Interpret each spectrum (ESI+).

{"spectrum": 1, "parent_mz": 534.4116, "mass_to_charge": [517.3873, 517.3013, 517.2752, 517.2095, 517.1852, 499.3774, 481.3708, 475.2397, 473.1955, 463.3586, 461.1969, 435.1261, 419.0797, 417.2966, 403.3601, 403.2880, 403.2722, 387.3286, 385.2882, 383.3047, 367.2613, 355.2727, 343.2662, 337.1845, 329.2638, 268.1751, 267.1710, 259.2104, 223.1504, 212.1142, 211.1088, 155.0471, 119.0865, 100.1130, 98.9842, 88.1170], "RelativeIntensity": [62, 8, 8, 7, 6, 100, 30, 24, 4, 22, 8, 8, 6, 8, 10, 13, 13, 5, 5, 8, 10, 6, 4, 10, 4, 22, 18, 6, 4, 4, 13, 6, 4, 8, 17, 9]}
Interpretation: Ion formula probably C32H56NO5+. A better scan would help confirm this. RT 1.2 min.
Peak formulas, by exact mass: 517.3873 C32H53O5+ (NH3 lost); 499.3774 C32H51O4+ (H2O + NH3 lost); 481.3708 C32H49O3+ (2 H2O + NH3 lost); 463.3586 C32H47O2+ (H9NO3 lost); 403.3601 C27H47O2+ (C5H9NO3 lost); 403.2722 C24H37NO4+•; 387.3286 C26H43O2+ (C6H13NO3 lost); 343.2662 C23H35O2+ (C9H21NO3 lost); 119.0865 C9H11+; 100.1130 C6H14N+

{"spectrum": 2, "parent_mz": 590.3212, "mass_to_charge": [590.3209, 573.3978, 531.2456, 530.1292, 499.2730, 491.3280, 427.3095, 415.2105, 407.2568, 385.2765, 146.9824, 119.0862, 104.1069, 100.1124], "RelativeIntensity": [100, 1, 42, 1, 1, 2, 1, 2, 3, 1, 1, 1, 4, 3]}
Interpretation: Probably LPC 22:6, C30H50NO7P, as [M+Na]+. RT 1.2 min.
Peak formulas, by exact mass: 590.3209 C30H50NNaO7P+ precursor; 531.2456 C27H41NaO7P+ (C3H9N lost); 104.1069 C5H14NO+; 100.1124 C6H14N+

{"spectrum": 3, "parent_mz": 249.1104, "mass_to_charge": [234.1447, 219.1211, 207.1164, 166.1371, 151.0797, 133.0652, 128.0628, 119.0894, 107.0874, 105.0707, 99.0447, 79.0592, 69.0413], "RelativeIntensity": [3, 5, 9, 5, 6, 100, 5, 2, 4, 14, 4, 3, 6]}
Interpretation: Ion formula probably C14H17O4+. A better scan would help confirm this. RT 1.2 min.
Peak formulas, by exact mass: 133.0652 C9H9O+ (C5H8O3 lost); 105.0707 C8H9+ (C6H8O4 lost); 99.0447 C5H7O2+ (C9H10O2 lost)

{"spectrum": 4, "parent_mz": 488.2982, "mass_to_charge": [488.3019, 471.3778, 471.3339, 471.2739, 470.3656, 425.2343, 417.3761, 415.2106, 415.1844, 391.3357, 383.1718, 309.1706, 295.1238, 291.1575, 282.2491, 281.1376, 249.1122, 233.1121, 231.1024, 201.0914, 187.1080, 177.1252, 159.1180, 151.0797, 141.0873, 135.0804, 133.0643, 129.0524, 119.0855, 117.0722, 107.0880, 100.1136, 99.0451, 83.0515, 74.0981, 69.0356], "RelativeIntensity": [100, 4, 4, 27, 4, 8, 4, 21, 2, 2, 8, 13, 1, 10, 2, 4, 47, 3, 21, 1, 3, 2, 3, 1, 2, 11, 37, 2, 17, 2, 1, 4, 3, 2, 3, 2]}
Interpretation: Ion formula probably C28H42NO6+. RT 1.2 min.
Peak formulas, by exact mass: 488.3019 C28H42NO6+ precursor; 471.2739 C28H39O6+ (NH3 lost); 425.2343 C26H33O5+ (C2H9NO lost); 415.2106 C24H31O6+ (C4H11N lost); 309.1706 C17H25O5+ (C11H17NO lost); 291.1575 C17H23O4+ (C11H19NO2 lost); 281.1376 C15H21O5+; 249.1122 C14H17O4+; 231.1024 C14H15O3+; 159.1180 C12H15+; 135.0804 C9H11O+; 133.0643 C9H9O+; 119.0855 C9H11+; 99.0451 C5H7O2+

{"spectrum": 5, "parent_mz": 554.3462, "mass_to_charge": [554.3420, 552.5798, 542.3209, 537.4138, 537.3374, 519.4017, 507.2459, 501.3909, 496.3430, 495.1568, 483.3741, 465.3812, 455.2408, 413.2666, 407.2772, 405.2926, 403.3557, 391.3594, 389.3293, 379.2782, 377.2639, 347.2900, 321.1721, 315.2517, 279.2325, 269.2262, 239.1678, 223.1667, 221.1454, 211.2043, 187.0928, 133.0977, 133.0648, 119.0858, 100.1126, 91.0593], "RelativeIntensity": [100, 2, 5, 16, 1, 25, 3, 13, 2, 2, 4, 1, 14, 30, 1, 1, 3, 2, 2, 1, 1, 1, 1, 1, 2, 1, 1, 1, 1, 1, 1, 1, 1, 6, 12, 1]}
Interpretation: Small ions: 119.0858 C9H11+, 100.1126 C6H14N+. Formula: undetermined. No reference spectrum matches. RT 1.2 min.

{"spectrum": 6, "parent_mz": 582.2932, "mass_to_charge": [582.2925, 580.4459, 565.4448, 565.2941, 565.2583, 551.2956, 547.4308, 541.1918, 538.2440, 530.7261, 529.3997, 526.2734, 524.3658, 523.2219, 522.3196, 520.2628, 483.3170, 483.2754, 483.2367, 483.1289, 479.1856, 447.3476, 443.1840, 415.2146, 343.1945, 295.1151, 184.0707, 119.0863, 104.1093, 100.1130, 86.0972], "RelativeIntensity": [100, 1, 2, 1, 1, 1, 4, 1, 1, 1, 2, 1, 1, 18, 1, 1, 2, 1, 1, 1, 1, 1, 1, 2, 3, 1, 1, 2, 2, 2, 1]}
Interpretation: Mass differences fit C3H9N to 523.2219. Small ions: 119.0863 C9H11+, 100.1130 C6H14N+. Formula: undetermined. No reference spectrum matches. RT 1.2 min.

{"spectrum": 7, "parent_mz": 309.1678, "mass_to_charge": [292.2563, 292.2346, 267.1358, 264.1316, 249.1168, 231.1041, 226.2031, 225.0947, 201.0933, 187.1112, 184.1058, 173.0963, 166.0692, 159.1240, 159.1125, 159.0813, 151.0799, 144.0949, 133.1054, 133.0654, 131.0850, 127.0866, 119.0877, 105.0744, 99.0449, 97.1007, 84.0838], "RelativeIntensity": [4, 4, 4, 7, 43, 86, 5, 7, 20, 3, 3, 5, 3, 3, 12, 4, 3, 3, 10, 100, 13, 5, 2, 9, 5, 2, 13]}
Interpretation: Ion formula probably C17H25O5+. A better scan would help confirm this. RT 1.3 min.

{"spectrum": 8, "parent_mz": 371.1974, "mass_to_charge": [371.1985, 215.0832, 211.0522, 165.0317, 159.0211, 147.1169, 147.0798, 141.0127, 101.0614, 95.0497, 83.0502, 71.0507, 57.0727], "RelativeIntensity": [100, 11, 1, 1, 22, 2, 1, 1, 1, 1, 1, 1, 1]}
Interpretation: Likely metal adduct ion. RT 1.3 min.

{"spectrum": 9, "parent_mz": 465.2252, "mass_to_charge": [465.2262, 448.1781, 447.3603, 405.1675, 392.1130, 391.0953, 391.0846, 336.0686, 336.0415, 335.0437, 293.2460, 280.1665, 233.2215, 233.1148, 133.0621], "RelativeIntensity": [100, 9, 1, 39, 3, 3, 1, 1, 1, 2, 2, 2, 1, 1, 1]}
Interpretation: Ion formula probably C26H34NaO6+. A better scan would help confirm this. RT 1.3 min.
Peak formulas, by exact mass: 465.2262 C26H34NaO6+ precursor; 405.1675 C23H26NaO5+ (C3H8O lost)

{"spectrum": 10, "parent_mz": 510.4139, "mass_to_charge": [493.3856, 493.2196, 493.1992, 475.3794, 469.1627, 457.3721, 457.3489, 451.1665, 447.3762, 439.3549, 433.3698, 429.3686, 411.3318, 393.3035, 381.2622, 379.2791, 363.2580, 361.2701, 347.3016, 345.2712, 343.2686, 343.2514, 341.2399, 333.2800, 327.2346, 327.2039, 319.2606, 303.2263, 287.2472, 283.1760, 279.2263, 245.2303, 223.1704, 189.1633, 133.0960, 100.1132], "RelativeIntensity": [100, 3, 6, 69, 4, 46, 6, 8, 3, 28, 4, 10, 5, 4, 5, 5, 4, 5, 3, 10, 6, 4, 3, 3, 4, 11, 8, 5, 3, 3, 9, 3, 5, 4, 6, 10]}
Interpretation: Ion formula probably C30H56NO5+. A better scan would help confirm this. RT 1.3 min.
Peak formulas, by exact mass: 493.3856 C30H53O5+ (NH3 lost); 475.3794 C30H51O4+ (H2O + NH3 lost); 439.3549 C30H47O2+ (H9NO3 lost); 381.2622 C22H37O5+ (C8H19N lost); 327.2039 C17H29NO5+•; 223.1704 C14H23O2+; 189.1633 C14H21+; 100.1132 C6H14N+
Ranked candidates for C30H52O5 [M+NH4]+: CC(CCC(O)C(C)(C)O)C1CCC2(C)C3=C(CC(O)C12C)C1(C)CC(O)C(O)C(C)(C)C1CC3 0.15; none of these 0.85

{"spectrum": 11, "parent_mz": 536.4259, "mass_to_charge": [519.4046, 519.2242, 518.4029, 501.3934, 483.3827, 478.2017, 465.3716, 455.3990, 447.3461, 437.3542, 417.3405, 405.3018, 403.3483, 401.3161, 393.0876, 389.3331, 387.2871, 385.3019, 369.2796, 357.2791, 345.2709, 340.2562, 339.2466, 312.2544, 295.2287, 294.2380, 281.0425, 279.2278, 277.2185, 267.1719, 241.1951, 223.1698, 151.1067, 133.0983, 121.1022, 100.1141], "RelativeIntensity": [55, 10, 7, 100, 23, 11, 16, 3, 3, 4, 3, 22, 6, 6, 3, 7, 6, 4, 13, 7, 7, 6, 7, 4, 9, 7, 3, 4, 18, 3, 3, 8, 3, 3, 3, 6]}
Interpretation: Ion C32H58NO5+, likely [M+NH4]+ of C32H54O5; structure open. RT 1.3 min.
Peak formulas, by exact mass: 519.4046 C32H55O5+ (NH3 lost); 501.3934 C32H53O4+ (H2O + NH3 lost); 483.3827 C32H51O3+ (2 H2O + NH3 lost); 465.3716 C32H49O2+ (H9NO3 lost); 405.3018 C25H41O4+ (C7H17NO lost); 295.2287 C18H31O3+; 277.2185 C18H29O2+; 223.1698 C14H23O2+

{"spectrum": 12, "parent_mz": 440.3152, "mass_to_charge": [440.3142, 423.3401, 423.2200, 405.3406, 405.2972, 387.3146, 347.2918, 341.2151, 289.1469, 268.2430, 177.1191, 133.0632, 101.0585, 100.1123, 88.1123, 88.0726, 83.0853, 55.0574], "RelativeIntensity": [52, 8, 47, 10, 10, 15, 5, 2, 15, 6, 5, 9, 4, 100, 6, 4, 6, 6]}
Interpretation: Ion formula probably C28H42NO3+. RT 1.3 min.
Peak formulas, by exact mass: 440.3142 C28H42NO3+ precursor; 387.3146 C25H41NO2+•; 100.1123 C6H14N+; 88.1123 C5H14N+; 83.0853 C6H11+
Ranked candidates for C28H41NO3 [M+H]+: CCCCCc1cc2c(c(O)c1C(=O)NC1CCCCC1)C1C=C(C)CCC1C(C)(C)O2 0.14; CCCCCc1cc2c(c(O)c1C(=O)N1CCCCCC1)C1C=C(C)CCC1C(C)(C)O2 0.10; CCCCCc1cc2c(c(O)c1C(=O)NC1CCCCC1)C=CC(C)(CCC=C(C)C)O2 0.05; none of these 0.71

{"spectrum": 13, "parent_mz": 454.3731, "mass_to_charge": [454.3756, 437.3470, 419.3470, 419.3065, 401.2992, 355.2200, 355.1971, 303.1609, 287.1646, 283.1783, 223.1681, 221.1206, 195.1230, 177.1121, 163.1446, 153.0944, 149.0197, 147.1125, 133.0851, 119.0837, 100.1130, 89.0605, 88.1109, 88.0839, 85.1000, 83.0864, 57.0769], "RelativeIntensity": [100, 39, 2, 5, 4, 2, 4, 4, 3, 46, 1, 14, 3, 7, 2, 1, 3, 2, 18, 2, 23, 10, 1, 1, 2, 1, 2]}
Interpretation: Ion formula probably C23H52NO7+. RT 1.3 min.
Peak formulas, by exact mass: 454.3756 C23H52NO7+ precursor; 437.3470 C23H49O7+ (NH3 lost); 195.1230 C8H19O5+; 177.1121 C8H17O4+; 133.0851 C6H13O3+; 89.0605 C4H9O2+

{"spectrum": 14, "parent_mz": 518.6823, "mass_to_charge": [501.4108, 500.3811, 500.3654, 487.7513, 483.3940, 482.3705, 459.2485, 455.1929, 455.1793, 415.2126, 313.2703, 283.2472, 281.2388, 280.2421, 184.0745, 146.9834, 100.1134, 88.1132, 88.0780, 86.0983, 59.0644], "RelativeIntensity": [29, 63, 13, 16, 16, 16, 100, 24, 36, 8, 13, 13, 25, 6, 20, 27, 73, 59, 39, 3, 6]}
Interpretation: Small ions: 100.1134 C6H14N+, 88.1132 C5H14N+. Formula: undetermined. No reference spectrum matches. RT 1.3 min.

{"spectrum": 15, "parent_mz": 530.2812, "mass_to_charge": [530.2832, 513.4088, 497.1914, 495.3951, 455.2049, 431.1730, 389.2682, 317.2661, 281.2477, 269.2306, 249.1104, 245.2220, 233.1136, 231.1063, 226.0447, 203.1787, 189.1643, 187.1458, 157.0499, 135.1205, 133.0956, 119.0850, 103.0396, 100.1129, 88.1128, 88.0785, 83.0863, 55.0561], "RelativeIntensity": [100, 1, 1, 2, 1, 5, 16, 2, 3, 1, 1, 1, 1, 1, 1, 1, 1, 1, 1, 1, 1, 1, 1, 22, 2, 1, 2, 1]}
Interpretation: Small ions: 103.0396 C4H7O3+, 100.1129 C6H14N+, 88.1128 C5H14N+, 83.0863 C6H11+. Formula: undetermined. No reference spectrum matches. RT 1.3 min.

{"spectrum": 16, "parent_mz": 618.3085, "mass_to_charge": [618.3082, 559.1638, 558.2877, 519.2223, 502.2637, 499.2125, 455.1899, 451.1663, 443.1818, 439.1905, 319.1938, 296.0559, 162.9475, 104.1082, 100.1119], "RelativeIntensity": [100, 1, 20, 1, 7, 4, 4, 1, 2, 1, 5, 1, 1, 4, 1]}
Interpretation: Mass differences fit C2H4O2 to 558.2877. Small ions: 104.1082 C5H14NO+. Commonly read as 104.1082 (choline), though other structures fit. Formula: undetermined. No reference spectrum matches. RT 1.3 min.

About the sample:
Organism: Homo sapiens
Treatment: peak exercise
Clinical group: healthy control
Method: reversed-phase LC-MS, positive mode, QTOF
Material: plasma
Study: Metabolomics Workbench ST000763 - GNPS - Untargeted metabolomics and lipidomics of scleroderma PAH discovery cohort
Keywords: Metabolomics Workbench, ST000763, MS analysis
